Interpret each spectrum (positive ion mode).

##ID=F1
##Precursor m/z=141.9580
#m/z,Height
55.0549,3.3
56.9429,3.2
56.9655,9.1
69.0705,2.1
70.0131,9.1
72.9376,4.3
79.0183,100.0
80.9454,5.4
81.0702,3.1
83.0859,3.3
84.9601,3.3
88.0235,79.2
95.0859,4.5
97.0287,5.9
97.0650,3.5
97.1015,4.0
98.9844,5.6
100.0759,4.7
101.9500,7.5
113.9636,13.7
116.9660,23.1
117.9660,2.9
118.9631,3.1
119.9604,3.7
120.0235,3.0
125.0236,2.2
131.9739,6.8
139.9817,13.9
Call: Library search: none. No confident formula. Eluted at 124 s.

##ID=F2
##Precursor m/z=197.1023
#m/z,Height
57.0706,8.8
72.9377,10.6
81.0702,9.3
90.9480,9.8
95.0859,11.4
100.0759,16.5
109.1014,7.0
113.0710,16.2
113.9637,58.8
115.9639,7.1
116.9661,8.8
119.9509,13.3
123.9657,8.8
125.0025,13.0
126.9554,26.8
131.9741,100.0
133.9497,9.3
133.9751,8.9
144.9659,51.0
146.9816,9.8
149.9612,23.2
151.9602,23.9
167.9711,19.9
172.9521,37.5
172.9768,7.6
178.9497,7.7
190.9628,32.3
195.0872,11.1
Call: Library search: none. No confident formula. Small ions: 113.0710 C5H9N2O+, 100.0759 C5H10NO+, 57.0706 C4H9+. Eluted at 125 s.

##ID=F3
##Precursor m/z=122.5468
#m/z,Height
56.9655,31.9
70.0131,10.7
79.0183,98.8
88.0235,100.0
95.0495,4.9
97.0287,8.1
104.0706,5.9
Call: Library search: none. No confident formula. Eluted at 124 s.

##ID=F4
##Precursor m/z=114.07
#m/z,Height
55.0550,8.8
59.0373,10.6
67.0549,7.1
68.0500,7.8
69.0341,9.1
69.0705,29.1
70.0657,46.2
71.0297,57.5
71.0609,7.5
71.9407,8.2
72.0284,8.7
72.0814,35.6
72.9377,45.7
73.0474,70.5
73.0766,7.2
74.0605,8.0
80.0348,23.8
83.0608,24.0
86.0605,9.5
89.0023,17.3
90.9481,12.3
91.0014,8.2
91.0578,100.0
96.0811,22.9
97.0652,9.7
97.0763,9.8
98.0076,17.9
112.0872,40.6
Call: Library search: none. No confident formula. Small ions: 69.0705 C5H9+, 69.0341 C4H5O+, 67.0549 C5H7+. Eluted at 122 s.

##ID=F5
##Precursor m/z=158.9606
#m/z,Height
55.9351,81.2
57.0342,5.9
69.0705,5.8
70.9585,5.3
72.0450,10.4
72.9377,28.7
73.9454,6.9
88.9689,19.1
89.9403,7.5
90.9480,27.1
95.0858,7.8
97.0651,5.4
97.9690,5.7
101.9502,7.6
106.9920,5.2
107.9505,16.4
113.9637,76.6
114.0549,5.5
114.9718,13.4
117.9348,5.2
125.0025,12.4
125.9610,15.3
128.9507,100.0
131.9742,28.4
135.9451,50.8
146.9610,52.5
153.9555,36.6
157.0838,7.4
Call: Reads as inorganic or metal-containing ion. (p = 0.80). Eluted at 126 s.

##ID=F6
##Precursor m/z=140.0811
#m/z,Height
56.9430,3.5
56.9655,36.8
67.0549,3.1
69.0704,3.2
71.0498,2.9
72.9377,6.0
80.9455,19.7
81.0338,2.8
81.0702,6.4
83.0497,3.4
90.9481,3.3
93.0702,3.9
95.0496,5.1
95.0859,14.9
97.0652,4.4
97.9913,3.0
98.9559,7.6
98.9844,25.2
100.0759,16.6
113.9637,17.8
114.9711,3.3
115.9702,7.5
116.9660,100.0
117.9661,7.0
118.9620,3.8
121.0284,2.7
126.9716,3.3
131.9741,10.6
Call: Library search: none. No confident formula. Small ions: 95.0496 C6H7O+. Eluted at 124 s.

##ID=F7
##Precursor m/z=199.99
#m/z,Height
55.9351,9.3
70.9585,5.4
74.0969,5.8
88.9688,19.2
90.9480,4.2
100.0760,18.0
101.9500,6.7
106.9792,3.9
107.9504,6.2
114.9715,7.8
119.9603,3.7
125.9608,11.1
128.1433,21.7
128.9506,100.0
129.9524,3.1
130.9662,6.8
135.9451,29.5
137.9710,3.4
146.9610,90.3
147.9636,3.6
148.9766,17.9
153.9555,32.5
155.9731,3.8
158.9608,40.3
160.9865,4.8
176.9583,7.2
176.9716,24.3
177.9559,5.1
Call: Reads as inorganic or metal-containing ion. (p = 0.80). Eluted at 126 s.

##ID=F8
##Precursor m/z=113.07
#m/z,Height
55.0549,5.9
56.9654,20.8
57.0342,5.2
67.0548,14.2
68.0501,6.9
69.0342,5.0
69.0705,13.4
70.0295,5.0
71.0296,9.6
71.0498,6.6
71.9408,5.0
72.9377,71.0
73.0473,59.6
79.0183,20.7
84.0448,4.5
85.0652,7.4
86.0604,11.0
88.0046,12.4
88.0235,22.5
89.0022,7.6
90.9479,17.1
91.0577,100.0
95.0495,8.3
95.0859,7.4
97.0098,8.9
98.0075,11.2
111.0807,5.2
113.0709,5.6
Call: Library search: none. No confident formula. Small ions: 86.0604 C4H8NO+, 85.0652 C5H9O+, 71.0498 C4H7O+, 69.0705 C5H9+, 69.0342 C4H5O+, 68.0501 C4H6N+, 67.0548 C5H7+, 57.0342 C3H5O+, 55.0549 C4H7+. Eluted at 125 s.

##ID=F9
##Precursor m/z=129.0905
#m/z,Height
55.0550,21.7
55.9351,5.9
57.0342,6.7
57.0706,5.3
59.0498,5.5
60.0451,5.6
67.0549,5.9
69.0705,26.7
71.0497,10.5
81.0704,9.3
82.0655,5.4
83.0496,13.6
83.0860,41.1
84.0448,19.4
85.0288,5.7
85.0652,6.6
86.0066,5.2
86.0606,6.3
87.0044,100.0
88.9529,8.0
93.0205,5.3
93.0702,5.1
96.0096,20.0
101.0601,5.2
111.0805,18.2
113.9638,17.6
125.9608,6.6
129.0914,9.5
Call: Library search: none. No confident formula. Small ions: 111.0805 C7H11O+, 101.0601 C5H9O2+, 86.0606 C4H8NO+, 85.0652 C5H9O+, 85.0288 C4H5O2+, 84.0448 C4H6NO+, 83.0860 C6H11+, 83.0496 C5H7O+, 82.0655 C5H8N+, 81.0704 C6H9+, 71.0497 C4H7O+, 69.0705 C5H9+, 67.0549 C5H7+, 60.0451 C2H6NO+, 59.0498 C3H7O+, 57.0342 C3H5O+. Eluted at 125 s.

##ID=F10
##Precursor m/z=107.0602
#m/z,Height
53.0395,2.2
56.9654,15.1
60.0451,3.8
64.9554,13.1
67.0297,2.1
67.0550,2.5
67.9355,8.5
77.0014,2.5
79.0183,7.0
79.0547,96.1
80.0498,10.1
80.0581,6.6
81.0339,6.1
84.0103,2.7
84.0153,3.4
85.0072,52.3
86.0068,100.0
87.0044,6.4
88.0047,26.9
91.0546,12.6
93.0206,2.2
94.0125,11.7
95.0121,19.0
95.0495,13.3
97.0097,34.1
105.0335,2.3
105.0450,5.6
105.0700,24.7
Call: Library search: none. No confident formula. Small ions: 105.0450 C6H5N2+, 80.0498 C5H6N+, 79.0547 C6H7+. Eluted at 123 s.

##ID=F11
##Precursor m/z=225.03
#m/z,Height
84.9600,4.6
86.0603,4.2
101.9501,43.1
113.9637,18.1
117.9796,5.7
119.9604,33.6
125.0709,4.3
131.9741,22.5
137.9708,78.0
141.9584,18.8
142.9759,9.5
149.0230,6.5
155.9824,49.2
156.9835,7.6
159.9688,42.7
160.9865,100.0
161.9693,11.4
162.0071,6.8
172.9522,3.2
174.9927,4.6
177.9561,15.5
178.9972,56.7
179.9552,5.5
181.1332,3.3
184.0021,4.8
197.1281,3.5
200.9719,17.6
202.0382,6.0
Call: Reads as inorganic or metal-containing ion. (p = 0.80). Eluted at 127 s.

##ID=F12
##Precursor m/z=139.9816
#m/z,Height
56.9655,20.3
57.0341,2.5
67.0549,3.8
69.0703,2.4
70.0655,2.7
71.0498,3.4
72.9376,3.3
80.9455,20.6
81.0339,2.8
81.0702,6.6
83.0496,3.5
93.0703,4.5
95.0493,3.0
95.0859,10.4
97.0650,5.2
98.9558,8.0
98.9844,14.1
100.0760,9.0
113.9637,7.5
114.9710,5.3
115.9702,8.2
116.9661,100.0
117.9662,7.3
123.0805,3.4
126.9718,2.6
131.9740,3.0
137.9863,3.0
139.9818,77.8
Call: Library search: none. No confident formula. Eluted at 126 s.

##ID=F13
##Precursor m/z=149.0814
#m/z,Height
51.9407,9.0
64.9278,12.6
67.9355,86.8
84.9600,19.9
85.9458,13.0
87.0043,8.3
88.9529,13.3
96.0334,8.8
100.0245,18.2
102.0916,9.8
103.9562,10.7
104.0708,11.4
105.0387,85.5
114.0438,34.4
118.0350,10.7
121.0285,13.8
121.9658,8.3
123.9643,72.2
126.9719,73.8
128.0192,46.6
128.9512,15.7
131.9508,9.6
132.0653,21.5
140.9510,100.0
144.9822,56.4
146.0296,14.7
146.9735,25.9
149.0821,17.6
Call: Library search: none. No confident formula. Small ions: 104.0708 C4H10NO2+. Eluted at 122 s.

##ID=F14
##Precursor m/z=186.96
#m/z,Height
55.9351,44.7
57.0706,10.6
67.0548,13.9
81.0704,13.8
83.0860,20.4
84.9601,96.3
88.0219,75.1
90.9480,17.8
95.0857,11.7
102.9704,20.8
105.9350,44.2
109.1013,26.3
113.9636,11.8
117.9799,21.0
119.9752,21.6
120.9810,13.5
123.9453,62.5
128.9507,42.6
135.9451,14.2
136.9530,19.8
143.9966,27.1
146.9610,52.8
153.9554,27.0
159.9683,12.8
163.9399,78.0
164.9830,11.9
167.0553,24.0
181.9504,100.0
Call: Reads as inorganic or metal-containing ion. (p = 0.80). Eluted at 126 s.

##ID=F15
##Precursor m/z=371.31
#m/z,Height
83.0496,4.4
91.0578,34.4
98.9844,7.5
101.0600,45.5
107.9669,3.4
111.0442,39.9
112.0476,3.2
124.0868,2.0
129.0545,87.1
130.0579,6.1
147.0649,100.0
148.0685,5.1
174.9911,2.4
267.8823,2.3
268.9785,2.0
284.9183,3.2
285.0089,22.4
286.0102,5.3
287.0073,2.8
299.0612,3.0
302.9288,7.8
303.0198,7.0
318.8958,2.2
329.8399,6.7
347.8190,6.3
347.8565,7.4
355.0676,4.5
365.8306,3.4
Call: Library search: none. No confident formula. Small ions: 129.0545 C6H9O3+, 111.0442 C6H7O2+, 101.0600 C5H9O2+. Eluted at 126 s.

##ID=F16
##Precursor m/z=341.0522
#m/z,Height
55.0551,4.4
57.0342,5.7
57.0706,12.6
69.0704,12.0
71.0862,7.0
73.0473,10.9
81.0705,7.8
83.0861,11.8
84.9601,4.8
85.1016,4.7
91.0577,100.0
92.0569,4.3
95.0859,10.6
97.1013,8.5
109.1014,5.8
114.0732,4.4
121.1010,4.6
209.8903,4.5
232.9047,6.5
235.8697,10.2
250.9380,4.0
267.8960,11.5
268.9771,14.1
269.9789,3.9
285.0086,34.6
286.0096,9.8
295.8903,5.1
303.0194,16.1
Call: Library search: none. No confident formula. Small ions: 109.1014 C8H13+, 97.1013 C7H13+, 95.0859 C7H11+, 83.0861 C6H11+, 81.0705 C6H9+, 71.0862 C5H11+, 69.0704 C5H9+, 57.0342 C3H5O+. Eluted at 122 s.

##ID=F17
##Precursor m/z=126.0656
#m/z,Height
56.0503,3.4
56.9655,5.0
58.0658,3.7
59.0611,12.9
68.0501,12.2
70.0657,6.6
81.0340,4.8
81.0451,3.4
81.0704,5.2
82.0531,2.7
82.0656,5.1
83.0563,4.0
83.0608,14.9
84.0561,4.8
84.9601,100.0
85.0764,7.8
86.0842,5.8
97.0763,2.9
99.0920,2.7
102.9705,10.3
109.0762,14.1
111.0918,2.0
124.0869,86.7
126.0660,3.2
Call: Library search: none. No confident formula. Small ions: 83.0608 C4H7N2+, 82.0656 C5H8N+, 70.0657 C4H8N+, 68.0501 C4H6N+, 59.0611 C2H7N2+. Eluted at 122 s.

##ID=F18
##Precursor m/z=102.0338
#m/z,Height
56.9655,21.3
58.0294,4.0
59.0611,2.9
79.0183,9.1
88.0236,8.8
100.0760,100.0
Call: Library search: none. No confident formula. Eluted at 123 s.

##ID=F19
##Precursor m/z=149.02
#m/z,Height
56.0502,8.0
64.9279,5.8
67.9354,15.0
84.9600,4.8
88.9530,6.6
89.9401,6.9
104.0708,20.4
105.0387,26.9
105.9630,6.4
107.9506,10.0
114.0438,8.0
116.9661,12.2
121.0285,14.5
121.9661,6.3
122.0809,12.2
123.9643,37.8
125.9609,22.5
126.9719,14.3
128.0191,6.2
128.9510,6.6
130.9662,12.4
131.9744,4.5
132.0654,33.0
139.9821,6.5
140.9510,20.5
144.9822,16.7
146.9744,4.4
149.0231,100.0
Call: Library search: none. No confident formula. Eluted at 123 s.

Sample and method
Sample origin: Nostoc punctiforme
Acquired on: Q Exactive
Study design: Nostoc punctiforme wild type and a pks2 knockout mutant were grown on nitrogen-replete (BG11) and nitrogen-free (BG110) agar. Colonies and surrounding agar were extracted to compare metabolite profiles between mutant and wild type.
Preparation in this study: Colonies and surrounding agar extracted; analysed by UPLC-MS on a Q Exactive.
Extract: colony and surrounding agar
Medium: BG11 agar (with nitrogen)
Strain: ATCC 29133 (PCC 73102)
Genotype: wild type
Project: Nostoc punctiforme ATCC 29133
Accession: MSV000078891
